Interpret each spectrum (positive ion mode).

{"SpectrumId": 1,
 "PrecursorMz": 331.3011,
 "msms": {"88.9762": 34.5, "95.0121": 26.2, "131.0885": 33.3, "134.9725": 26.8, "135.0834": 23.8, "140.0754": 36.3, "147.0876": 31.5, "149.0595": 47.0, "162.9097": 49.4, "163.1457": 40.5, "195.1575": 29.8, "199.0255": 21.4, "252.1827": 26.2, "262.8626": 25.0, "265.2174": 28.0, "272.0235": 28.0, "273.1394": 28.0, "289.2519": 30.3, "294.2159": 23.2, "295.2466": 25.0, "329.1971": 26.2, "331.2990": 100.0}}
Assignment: Neutral losses: C3H6 to 289.2519. Formula: undetermined. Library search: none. Elutes at 503 s.

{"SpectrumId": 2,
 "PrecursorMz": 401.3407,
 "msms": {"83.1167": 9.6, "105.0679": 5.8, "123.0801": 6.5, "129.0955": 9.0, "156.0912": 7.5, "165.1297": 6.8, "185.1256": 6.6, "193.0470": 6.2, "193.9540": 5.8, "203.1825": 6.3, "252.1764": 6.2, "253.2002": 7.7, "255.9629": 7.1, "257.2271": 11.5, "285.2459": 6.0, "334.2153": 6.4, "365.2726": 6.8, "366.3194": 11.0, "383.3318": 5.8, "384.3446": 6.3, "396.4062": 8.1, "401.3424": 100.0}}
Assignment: Best ion formula, uncertain: C27H45O2+. Elutes at 504 s.

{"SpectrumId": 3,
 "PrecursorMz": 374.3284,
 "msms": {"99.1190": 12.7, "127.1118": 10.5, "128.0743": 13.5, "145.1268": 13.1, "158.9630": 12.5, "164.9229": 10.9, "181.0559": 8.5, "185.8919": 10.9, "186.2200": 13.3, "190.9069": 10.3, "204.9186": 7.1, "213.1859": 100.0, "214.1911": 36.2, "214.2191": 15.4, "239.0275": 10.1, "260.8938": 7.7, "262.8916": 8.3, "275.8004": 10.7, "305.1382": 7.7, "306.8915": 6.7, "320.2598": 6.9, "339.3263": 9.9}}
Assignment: Best ion formula, uncertain: C21H44NO4+. A better scan would help confirm this. Elutes at 505 s.
Peak formulas, by exact mass: 127.1118: C8H15O+; 186.2200: C12H28N+; 213.1859: C13H25O2+

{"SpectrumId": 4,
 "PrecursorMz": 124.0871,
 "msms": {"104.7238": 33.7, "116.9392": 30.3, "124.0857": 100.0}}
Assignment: Ion formula C6H10N3+; adduct and structure open. A better scan would help confirm this. Elutes at 506 s.

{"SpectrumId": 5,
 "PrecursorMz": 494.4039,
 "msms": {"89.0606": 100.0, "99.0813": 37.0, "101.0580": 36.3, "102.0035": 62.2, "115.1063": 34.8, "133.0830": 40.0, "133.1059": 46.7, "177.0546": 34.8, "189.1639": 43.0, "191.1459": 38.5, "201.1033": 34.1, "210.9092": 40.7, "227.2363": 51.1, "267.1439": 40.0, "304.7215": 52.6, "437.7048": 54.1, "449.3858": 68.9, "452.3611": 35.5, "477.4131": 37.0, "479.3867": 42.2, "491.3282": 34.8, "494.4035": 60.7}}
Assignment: Best ion formula, uncertain: C26H56NO7+. The call may need more than this one scan. Some main peaks are unassigned, so the spectrum may be mixed. Elutes at 506 s.

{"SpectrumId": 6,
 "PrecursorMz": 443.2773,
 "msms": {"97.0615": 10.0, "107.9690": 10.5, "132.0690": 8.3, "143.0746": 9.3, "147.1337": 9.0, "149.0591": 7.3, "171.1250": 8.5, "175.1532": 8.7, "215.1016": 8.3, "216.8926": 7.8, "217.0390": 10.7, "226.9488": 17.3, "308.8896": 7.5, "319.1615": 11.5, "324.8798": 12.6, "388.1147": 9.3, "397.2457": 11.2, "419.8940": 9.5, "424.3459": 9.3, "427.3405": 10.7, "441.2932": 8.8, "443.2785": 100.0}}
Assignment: Best ion formula, uncertain: C25H40NaO5+. Another ion of the same compound would help confirm this. Elutes at 513 s.

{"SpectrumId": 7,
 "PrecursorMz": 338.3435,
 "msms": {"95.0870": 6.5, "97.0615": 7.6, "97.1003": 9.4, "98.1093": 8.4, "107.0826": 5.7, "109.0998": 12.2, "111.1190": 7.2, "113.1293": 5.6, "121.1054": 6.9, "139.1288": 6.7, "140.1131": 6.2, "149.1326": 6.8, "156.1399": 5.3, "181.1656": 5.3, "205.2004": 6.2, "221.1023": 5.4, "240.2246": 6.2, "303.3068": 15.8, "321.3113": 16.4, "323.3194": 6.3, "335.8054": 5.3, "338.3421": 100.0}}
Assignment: Best ion formula, uncertain: C22H44NO+. Elutes at 520 s.

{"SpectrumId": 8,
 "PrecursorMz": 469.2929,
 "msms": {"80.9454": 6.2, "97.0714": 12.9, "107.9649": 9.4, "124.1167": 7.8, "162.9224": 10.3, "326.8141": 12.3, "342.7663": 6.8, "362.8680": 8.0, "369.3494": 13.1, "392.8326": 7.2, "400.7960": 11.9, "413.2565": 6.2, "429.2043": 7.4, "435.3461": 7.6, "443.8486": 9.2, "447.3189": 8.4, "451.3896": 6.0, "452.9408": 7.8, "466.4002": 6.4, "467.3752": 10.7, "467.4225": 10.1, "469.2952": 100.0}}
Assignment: Best ion formula, uncertain: C27H42NaO5+. Another ion of the same compound would help confirm this. Elutes at 521 s.

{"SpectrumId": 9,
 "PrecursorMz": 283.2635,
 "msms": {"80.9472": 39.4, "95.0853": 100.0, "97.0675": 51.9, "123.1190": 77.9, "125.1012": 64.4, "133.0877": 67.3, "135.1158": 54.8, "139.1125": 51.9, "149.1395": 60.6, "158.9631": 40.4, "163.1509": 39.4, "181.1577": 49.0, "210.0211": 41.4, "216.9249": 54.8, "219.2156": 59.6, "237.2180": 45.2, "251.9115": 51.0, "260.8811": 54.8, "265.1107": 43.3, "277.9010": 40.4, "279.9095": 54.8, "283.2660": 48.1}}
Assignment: C18H35O2+; most likely C18H34O2 as [M+H]+. No structure assigned. Some main peaks are unassigned, so the spectrum may be mixed. Elutes at 521 s.

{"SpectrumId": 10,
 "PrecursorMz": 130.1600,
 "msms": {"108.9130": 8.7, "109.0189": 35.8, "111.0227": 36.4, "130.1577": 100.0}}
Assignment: Best ion formula, uncertain: C8H20N+. A better scan would help confirm this. Elutes at 522 s.

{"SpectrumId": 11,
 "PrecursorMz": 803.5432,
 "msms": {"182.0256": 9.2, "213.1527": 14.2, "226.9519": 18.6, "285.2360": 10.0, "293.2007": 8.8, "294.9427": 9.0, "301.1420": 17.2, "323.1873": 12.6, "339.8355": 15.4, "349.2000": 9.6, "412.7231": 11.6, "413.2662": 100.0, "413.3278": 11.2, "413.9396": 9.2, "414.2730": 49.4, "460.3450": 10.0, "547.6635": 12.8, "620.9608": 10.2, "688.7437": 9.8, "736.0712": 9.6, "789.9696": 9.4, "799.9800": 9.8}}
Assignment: Best ion formula, uncertain: C48H76NaO8+. Elutes at 523 s.
Peak formulas, by exact mass: 323.1873: C18H27O5+; 413.3278: C24H45O5+

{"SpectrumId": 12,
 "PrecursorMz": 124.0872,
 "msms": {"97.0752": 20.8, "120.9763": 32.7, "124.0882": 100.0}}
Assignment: Ion formula C6H10N3+; adduct and structure open. A better scan would help confirm this. Elutes at 527 s.

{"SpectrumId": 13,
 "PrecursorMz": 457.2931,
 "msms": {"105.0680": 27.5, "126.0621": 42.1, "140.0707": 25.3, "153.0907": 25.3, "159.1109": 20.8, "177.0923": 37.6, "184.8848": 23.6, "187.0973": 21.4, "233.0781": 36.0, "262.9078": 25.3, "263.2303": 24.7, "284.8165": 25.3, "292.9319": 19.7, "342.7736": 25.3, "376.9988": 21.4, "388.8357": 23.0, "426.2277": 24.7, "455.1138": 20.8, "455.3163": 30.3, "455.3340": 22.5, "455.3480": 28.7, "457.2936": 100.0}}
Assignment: Best ion formula, uncertain: C26H42NaO5+. Another ion of the same compound would help confirm this. Some main peaks are unassigned, so the spectrum may be mixed. Elutes at 529 s.

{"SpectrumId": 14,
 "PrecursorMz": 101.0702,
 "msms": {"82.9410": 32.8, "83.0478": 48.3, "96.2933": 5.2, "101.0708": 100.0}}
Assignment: Best ion formula, uncertain: C4H9N2O+. A better scan would help confirm this. Elutes at 533 s.

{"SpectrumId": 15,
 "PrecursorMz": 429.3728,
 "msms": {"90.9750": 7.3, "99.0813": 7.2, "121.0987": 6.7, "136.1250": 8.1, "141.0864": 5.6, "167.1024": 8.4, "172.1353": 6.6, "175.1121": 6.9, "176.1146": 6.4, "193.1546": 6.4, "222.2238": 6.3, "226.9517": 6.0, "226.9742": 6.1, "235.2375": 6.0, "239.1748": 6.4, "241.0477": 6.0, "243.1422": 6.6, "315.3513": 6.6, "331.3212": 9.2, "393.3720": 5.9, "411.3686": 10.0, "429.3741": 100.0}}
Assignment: Best ion formula, uncertain: C29H49O2+. A better scan would help confirm this. Elutes at 534 s.

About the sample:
Species: Homo sapiens
Mass spectrometer: maXis
Sample: method: C18 positive ESI, maXis Q-TOF; treatment: personal products resumed; clinical group: healthy; material: skin swab, Face; time: week 9
Study: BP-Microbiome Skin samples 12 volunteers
